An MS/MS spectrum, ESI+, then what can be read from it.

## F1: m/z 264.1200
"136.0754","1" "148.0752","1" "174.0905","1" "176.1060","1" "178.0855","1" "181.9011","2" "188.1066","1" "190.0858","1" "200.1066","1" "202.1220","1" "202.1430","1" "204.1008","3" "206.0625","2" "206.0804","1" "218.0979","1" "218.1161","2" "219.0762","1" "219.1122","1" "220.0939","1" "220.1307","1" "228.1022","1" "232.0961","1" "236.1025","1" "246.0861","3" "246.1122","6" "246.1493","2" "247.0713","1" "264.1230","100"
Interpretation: Precursor loses CO2 to 220.1307. Low-mass fragments fit 136.0754 C8H10NO+. Eluted at 40 s.

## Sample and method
Source given for the study: environmental samples
Acquired on: Q Exactive
Setting: Amazon rain-forest soil
Material: soil dissolved organic matter
Method: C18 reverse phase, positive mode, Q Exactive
Extract: solid phase extraction (PPL), methanol
Study: Soil DOM
